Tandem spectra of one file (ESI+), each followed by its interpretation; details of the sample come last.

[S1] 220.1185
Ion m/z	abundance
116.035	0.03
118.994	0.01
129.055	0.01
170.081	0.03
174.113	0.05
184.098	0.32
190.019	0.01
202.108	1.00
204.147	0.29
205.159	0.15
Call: [M+H]+ of C9H17NO5, probably pantothenic acid, CC(C)(CO)C(O)C(=O)NCCC(=O)O. It comes off at 7.7 min.
Fragment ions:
  202.108 C9H16NO4+
  184.098 C9H14NO3+
  174.113 C8H16NO3+
Chance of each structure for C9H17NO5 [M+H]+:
  0.76 pantothenic acid, CC(C)(CO)C(O)C(=O)NCCC(=O)O
  0.03 CC(C)(CO)C(O)C(=O)OCCC(N)=O
  0.21 something else

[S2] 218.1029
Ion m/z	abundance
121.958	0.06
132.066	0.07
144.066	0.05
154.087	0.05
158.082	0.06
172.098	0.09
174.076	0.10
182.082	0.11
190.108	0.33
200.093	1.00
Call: Ion C9H16NO5+, likely [M+H]+ of C9H15NO5; structure open. It comes off at 4.2 min.
Fragment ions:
  200.093 C9H14NO4+
  190.108 C8H16NO4+
  182.082 C9H12NO3+
  174.076 C7H12NO4+
  172.098 C8H14NO3+
  158.082 C7H12NO3+
  154.087 C8H12NO2+
  144.066 C6H10NO3+
  132.066 C5H10NO3+

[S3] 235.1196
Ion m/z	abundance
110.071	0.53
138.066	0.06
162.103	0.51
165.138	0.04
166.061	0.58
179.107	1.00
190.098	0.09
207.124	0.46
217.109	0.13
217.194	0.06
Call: The ion is C11H15N4O2+. It comes off at 6.5 min.
Fragment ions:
  217.109 C11H13N4O+
  207.124 C10H15N4O+
  190.098 C10H12N3O+
  166.061 C7H8N3O2+
  162.103 C9H12N3+
  138.066 C6H8N3O+
  110.071 C5H8N3+

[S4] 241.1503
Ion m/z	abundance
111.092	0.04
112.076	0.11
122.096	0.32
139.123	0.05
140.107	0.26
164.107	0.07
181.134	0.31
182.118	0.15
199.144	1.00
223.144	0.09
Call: No confident match or formula. It comes off at 8.6 min.

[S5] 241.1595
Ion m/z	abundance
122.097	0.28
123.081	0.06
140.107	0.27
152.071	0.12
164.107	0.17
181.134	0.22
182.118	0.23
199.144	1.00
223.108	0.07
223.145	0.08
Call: Unassigned. It comes off at 8.0 min.

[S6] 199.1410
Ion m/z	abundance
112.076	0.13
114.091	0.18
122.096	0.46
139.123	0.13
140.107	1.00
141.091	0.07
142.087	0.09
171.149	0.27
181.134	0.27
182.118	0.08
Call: No annotation. It comes off at 7.9 min.

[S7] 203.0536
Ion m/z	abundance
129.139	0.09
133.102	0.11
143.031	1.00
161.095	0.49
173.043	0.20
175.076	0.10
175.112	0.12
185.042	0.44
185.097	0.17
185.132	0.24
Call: Neutral losses: H2O to 185.042, CH2O to 173.043, C2H4O2 to 143.031. It comes off at 3.8 min.

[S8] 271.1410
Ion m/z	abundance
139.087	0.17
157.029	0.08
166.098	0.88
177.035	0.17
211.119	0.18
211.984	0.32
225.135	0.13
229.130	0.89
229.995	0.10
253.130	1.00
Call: Ion C11H19N4O4+, likely [M+H]+ of C11H18N4O4; structure open. It comes off at 6.8 min.
Fragment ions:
  253.130 C11H17N4O3+
  229.130 C9H17N4O3+
  225.135 C10H17N4O2+
  211.119 C9H15N4O2+
  166.098 C8H12N3O+
  139.087 C7H11N2O+
Chance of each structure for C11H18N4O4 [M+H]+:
  0.39 CC(=O)NC(CCCNc1nc(O)c(C)[nH]1)C(=O)O
  0.61 something else

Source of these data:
Organism or sample type: Actinomycetes
Extract: ethyl acetate
Title: T ISH SEVEN STRAIN MODELLING
